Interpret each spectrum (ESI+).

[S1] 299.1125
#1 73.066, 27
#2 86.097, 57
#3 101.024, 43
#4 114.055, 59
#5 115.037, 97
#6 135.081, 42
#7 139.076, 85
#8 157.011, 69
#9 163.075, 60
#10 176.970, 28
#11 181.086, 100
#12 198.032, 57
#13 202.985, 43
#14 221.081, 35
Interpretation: By mass alone: 114.055 C5H8NO2+, 101.024 C4H5O3+, 86.097 C5H12N+, 73.066 C4H9O+. Often a marker: 86.097 (leucine or isoleucine immonium); isomers are possible. No formula scored well. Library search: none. Observed at 3.7 min.

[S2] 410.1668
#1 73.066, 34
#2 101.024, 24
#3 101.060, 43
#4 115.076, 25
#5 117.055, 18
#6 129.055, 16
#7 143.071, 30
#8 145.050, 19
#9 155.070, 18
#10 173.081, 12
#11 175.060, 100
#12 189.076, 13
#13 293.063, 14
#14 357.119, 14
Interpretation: By mass alone: 117.055 C5H9O3+, 101.060 C5H9O2+, 101.024 C4H5O3+, 73.066 C4H9O+. No formula scored well. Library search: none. Observed at 3.7 min.

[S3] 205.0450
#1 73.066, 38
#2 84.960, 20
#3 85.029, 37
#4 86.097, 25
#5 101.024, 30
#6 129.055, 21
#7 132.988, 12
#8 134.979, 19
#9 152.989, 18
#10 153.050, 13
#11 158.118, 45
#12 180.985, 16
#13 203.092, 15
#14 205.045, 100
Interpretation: By mass alone: 101.024 C4H5O3+. No formula scored well. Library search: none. Observed at 3.7 min.

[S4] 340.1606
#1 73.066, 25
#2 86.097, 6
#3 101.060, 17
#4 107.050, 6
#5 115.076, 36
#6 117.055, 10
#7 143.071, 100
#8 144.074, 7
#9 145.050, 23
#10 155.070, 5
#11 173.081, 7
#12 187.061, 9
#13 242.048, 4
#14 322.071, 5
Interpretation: Candidate ion formulas, none certain: C13H26NO9+, score 0.65. If C13H26NO9+: assigned ions: 187.061 C8H11O5+, 173.081 C8H13O4+, 155.070 C8H11O3+, 145.050 C6H9O4+, 117.055 C5H9O3+, 115.076 C6H11O2+, 107.050 C7H7O+, 101.060 C5H9O2+, 73.066 C4H9O+. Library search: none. Observed at 3.7 min.

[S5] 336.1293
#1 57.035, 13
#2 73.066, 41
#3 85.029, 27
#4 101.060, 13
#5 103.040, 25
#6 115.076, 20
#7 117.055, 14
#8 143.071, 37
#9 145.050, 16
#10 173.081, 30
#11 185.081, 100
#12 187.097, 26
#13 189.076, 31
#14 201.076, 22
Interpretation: Candidate ion formulas, none certain: C13H22NO9+, score 0.73. If C13H22NO9+: peaks explained: 201.076 C9H13O5+, 189.076 C8H13O5+, 187.097 C9H15O4+, 185.081 C9H13O4+, 173.081 C8H13O4+, 145.050 C6H9O4+, 117.055 C5H9O3+, 115.076 C6H11O2+, 103.040 C4H7O3+, 101.060 C5H9O2+, 85.029 C4H5O2+, 73.066 C4H9O+, 57.035 C3H5O+. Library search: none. Observed at 3.7 min.

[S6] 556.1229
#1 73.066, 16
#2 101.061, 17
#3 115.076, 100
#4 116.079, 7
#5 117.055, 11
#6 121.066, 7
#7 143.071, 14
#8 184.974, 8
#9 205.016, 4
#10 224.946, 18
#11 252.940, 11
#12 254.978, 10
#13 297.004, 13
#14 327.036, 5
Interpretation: By mass alone: 121.066 C8H9O+, 117.055 C5H9O3+, 101.061 C5H9O2+, 73.066 C4H9O+. No formula scored well. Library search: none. Observed at 3.7 min.

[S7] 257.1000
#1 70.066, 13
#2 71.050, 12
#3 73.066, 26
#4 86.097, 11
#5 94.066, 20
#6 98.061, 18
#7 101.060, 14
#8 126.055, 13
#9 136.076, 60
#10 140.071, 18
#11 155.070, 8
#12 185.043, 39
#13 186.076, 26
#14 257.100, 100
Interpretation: By mass alone: 101.060 C5H9O2+, 98.061 C5H8NO+, 94.066 C6H8N+, 86.097 C5H12N+, 73.066 C4H9O+, 71.050 C4H7O+, 70.066 C4H8N+. Often a marker: 86.097 (leucine or isoleucine immonium), 70.066 (proline immonium); isomers are possible. No formula scored well. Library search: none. Observed at 3.7 min.

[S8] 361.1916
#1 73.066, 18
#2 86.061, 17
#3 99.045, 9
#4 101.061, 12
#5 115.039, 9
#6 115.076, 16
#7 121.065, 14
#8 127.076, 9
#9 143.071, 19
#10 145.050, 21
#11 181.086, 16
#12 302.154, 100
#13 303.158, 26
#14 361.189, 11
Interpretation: By mass alone: 115.039 C5H7O3+, 101.061 C5H9O2+, 99.045 C5H7O2+, 86.061 C4H8NO+, 73.066 C4H9O+. No formula scored well. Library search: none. Observed at 3.7 min.

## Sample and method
Organism: Fusarium fujikuroi
Acquired on: Q Exactive
Medium: high-nitrogen ICI medium (60 mM NH4NO3)
Treatment: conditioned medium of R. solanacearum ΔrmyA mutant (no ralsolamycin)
Material: culture extract
Study: Fusarium
